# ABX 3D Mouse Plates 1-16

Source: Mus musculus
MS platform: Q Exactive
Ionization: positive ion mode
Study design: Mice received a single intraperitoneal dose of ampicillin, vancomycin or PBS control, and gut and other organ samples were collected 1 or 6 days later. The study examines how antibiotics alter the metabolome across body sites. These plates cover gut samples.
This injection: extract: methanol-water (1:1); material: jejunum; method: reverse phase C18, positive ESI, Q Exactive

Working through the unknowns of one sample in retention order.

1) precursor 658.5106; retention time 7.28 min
87.0443 (6, C4H7O2+), 89.0599 (100, C4H9O2+), 133.0861 (63, C6H13O3+), 177.1125 (19, C8H17O4+), 459.2809 (6, C20H43O11+)
Call: C33H72NO11+; most likely C33H68O11 as [M+NH4]+. No structure assigned. Likely class: Organooxygen compounds. Estimated probability 0.78.
Ranked candidates for C33H68O11 [M+NH4]+: C13-Alcohol-10-ethoxylate, CCCCCCCCCCCCCOCCOCCOCCOCCOCCOCCOCCOCCOCCOCCO, p=23%; CCCCCCCCCCCC(C)OCCOCCOCCOCCOCCOCCOCCOCCOCCOCCO, p=20%; CC(C)CCCCCCCCCCOCCOCCOCCOCCOCCOCCOCCOCCOCCOCCO, p=5%; none of these, p=52%

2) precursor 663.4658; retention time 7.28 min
84.0493 (4), 95.0039 (4), 95.0858 (4, C7H11+), 155.0105 (5), 240.7521 (5), 337.2739 (18, C21H37O3+), 346.9225 (5), 663.4670 (100, C33H68NaO11+ precursor)
Call: C33H68NaO11+; most likely C33H68O11 as [M+Na]+. No structure assigned. Likely class: Organooxygen compounds. Another ion of the same compound would help confirm this. Estimated probability 0.73.

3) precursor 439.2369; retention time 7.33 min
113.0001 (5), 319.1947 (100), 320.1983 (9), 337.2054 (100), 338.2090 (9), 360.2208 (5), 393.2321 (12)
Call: Candidate ion formulas, none certain: C21H35N4O4S+, score 0.32; C20H41O6P2+, score 0.25. Neutral losses: CH2O2 to 393.2321.

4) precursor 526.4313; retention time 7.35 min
57.0704 (7, C4H9+), 60.0449 (4), 71.0859 (6, C5H11+), 85.1013 (5, C6H13+), 88.0395 (22), 89.0599 (100), 95.0856 (6, C7H11+), 98.9843 (3), 104.1071 (13), 105.1106 (4), 106.0500 (11), 133.0861 (74), 155.0108 (13), 177.1125 (17), 184.0738 (14, C9H12O4+•), 185.0772 (4), 221.1392 (3), 327.2014 (30, C14H31O8+), 341.3058 (32), 342.3088 (4), 354.3009 (3), 421.2709 (4)
Call: Ion formula probably C27H60NO8+. Estimated probability 0.80.

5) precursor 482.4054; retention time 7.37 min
89.0599 (100), 133.0861 (60), 177.1126 (18), 195.1226 (4), 239.1488 (4, C10H23O6+), 283.1753 (45, C12H27O7+)
Call: C25H56NO7+; most likely C25H52O7 as [M+NH4]+. No structure assigned. Likely class: Organooxygen compounds. Estimated probability 0.89.
Ranked candidates for C25H52O7 [M+NH4]+: CCCCCCCCCCCCCOCCOCCOCCOCCOCCOCCO, p=27%; CCCCCCCCCCCC(C)OCCOCCOCCOCCOCCOCCO (in silico), p=8%; none of these, p=65%

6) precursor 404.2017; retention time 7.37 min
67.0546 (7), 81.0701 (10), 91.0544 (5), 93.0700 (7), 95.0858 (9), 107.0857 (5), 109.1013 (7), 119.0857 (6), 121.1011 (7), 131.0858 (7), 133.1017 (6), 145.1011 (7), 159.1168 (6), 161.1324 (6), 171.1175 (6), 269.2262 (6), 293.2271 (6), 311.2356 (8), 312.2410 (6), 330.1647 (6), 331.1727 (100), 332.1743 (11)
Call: By mass alone: 171.1175 C13H15+, 161.1324 C12H17+, 159.1168 C12H15+, 145.1011 C11H13+, 133.1017 C10H13+, 131.0858 C10H11+, 121.1011 C9H13+, 119.0857 C9H11+, 109.1013 C8H13+, 107.0857 C8H11+, 95.0858 C7H11+, 93.0700 C7H9+, 91.0544 C7H7+, 81.0701 C6H9+, 67.0546 C5H7+.

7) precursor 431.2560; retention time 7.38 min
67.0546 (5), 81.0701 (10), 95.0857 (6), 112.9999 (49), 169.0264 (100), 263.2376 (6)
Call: Candidate ion formulas, none certain: C22H40O6P+, score 0.70; C24H40KO4+, score 0.14; C27H36NaO3+, score 0.12. The first would be C22H39O6P as [M+H]+. Assuming C22H40O6P+: main product ions: 263.2376 C18H31O+, 169.0264 C4H10O5P+, 112.9999 CH6O4P+, 95.0857 C7H11+, 81.0701 C6H9+, 67.0546 C5H7+.

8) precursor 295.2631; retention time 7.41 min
55.0548 (31, C4H7+), 67.0546 (59, C5H7+), 69.0703 (64, C5H9+), 81.0702 (84, C6H9+), 83.0857 (79, C6H11+), 93.0701 (35, C7H9+), 95.0857 (100, C7H11+), 97.1014 (74, C7H13+), 107.0857 (24, C8H11+), 109.1015 (53, C8H13+), 111.1171 (28, C8H15+), 119.0858 (30, C9H11+), 121.1013 (45, C9H13+), 123.1170 (34, C9H15+), 133.1014 (31, C10H13+), 135.1173 (39, C10H15+), 147.1171 (28, C11H15+), 149.1327 (44, C11H17+), 161.1332 (26, C12H17+), 163.1483 (22, C12H19+), 245.2273 (72, C18H29+ loss of CH6O2), 263.2374 (44, C18H31O+ loss of CH4O)
Call: A weak lead: FA 18:1;O methyl ester, C19H36O3, [M+H-H2O]+. Estimated probability 0.66.

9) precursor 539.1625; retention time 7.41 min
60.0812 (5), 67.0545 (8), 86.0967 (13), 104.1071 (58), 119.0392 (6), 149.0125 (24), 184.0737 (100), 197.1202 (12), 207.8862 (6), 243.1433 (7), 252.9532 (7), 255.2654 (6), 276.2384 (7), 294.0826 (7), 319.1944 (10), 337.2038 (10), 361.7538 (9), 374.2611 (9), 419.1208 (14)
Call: By mass alone: 104.1071 C5H14NO+, 86.0967 C5H12N+, 67.0545 C5H7+, 60.0812 C3H10N+. Commonly read as 104.1071 (choline), though other structures fit.

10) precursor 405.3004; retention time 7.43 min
67.0546 (28, C5H7+), 81.0702 (42, C6H9+), 93.0700 (33, C7H9+), 95.0855 (43, C7H11+), 105.0701 (29, C8H9+), 107.0855 (29, C8H11+), 119.0856 (32, C9H11+), 121.1013 (35, C9H13+), 131.0857 (34, C10H11+), 133.1013 (33, C10H13+), 135.1169 (31, C10H15+), 145.1012 (34, C11H13+), 147.1171 (28, C11H15+), 159.1171 (27, C12H15+), 161.1329 (31, C12H17+), 173.1327 (25, C13H17+), 175.1480 (25, C13H19+), 201.1639 (26, C15H21+), 313.2522 (72, C22H33O+ loss of C3H8O3), 331.1722 (45), 332.1743 (43), 405.3007 (100, C25H41O4+ precursor)
Call: C25H41O4+; most likely C25H40O4 as [M+H]+. No structure assigned. Likely class: Glycerolipids. Estimated probability 0.92.

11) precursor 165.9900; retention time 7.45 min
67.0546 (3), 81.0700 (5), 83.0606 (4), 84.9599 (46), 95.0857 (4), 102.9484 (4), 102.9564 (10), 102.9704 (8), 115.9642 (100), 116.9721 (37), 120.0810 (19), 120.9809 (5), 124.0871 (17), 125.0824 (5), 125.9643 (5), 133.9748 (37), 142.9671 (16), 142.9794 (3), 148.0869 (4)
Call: Likely inorganic or metal-containing ion. This scan alone may not settle the call. Estimated probability 0.78.

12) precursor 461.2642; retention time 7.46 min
57.0339 (2), 57.0704 (7, C4H9+), 71.0860 (5, C5H11+), 81.0701 (2, C6H9+), 83.0857 (2, C6H11+), 85.1014 (3, C6H13+), 95.0856 (3, C7H11+), 109.1012 (2, C8H13+), 148.9977 (44, C2H7NaO4P+), 176.9928 (3, C3H7NaO5P+), 223.0345 (7, C5H13NaO6P+), 313.2738 (22, C19H37O3+), 314.2762 (2), 353.2662 (7, C19H38NaO4+), 415.2222 (3, C19H37NaO6P+ loss of C2H6O), 443.2545 (4, C21H41NaO6P+ loss of H2O), 461.2643 (100, C21H43NaO7P+ precursor)
Call: [M+Na]+ of C21H43O7P; a weak lead is CCCCCCCCCCCCCCCC(=O)OCC(O)COP(=O)(O)OCC or something close to it. Estimated probability 0.54.
Ranked candidates for C21H43O7P [M+Na]+: CCCCCCCCCCCCCCCC(=O)OCC(O)COP(=O)(O)OCC, p=54%; CCCCCCCCCCCCCCCC(=O)OCC(O)COP(=O)(OC)OC, p=24%; none of these, p=22%

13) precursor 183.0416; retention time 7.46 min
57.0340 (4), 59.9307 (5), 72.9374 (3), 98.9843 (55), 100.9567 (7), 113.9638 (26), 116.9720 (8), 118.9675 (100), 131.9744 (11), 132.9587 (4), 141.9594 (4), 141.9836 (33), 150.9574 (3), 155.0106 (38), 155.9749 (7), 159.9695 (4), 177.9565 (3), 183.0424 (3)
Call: C5H12O5P+; most likely C5H11O5P as [M+H]+. No structure assigned. Some main peaks are unassigned, so the spectrum may be mixed.

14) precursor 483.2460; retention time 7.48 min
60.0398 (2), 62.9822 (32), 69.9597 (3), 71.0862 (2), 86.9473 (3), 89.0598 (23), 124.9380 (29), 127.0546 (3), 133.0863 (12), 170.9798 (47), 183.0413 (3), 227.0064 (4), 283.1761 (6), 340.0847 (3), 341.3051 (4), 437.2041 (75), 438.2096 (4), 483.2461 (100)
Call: Neutral losses: C2H6O to 437.2041. By mass alone: 133.0863 C6H13O3+, 89.0598 C4H9O2+. Commonly read as 133.0863 (polyethylene glycol unit), 89.0598 (polyethylene glycol unit), though other structures fit.

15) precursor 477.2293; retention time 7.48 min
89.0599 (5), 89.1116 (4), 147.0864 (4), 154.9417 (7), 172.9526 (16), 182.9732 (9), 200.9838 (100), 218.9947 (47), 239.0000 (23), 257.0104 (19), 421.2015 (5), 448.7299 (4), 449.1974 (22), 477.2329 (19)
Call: Neutral losses: C2H4 to 449.1974. By mass alone: 89.0599 C4H9O2+.

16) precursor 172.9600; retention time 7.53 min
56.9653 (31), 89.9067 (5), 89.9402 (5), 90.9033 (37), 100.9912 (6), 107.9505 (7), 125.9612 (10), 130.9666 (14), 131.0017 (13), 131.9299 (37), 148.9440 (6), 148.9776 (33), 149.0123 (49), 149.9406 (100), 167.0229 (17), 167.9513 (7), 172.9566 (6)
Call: Likely inorganic or metal-containing ion. Estimated probability 0.80.

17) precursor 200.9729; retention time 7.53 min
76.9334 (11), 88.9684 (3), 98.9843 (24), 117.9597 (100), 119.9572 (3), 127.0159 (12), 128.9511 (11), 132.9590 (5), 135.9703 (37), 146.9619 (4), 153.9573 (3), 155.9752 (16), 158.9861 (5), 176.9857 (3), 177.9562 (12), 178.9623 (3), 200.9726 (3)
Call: Likely inorganic or metal-containing ion. Estimated probability 0.80.

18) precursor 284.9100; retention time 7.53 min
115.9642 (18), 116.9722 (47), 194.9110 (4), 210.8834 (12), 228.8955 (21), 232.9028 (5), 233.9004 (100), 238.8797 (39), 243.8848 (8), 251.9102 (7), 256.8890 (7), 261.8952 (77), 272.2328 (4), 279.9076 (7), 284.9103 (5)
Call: Likely inorganic or metal-containing ion. Estimated probability 0.80.

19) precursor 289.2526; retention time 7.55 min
67.0546 (19, C5H7+), 79.0545 (14, C6H7+), 81.0701 (37, C6H9+), 91.0543 (12, C7H7+), 93.0700 (33, C7H9+), 95.0857 (31, C7H11+), 105.0702 (12, C8H9+), 107.0856 (26, C8H11+), 109.1014 (13, C8H13+), 121.1013 (42, C9H13+), 131.0855 (10, C10H11+), 133.1012 (15, C10H13+), 135.1170 (21, C10H15+), 145.1014 (14, C11H13+), 149.1327 (14, C11H17+), 163.1485 (16, C12H19+), 173.1322 (10, C13H17+), 175.1481 (10, C13H19+), 177.1639 (11, C13H21+), 191.1793 (21, C14H23+ loss of C6H10O), 271.2421 (51, C20H31+ loss of H2O), 289.2524 (100, C20H33O+ precursor)
Call: C20H33O+; most likely C20H34O2 as [M+H-H2O]+. No structure assigned. Likely class: Fatty Acyls. Estimated probability 0.84.

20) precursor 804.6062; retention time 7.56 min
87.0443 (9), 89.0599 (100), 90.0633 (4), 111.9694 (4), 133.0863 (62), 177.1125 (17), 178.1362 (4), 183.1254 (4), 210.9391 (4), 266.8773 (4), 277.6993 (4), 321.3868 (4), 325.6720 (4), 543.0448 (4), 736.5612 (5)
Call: By mass alone: 133.0863 C6H13O3+, 89.0599 C4H9O2+, 87.0443 C4H7O2+. Commonly read as 133.0863 (polyethylene glycol unit), 89.0599 (polyethylene glycol unit), though other structures fit.

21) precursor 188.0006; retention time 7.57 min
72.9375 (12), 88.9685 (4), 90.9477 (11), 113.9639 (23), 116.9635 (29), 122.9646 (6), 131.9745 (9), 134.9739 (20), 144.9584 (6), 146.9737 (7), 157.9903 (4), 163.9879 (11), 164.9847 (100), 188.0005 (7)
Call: Likely inorganic or metal-containing ion. Estimated probability 0.80.

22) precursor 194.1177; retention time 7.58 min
58.0657 (17, C3H8N+), 71.9404 (4), 95.0855 (4, C7H11+ loss of C4H5NO2), 107.0492 (4, C7H7O+ loss of C4H9NO), 111.9685 (14), 112.9668 (12), 129.9794 (8), 130.9668 (3), 130.9776 (4), 131.0005 (9), 135.0442 (60, C8H7O2+ loss of C3H9N), 148.9769 (6), 149.0120 (3), 154.0166 (3), 194.1177 (100, C11H16NO2+ precursor)
Call: C11H16NO2+; most likely C11H16NO2 as [M]+. No structure assigned. Estimated probability 0.73.
Ranked candidates for C11H16NO2 [M]+: (4-carboxyphenyl)methyl-trimethylazanium, C[N+](C)(C)Cc1ccc(C(=O)O)cc1, p=50%; none of these, p=50%
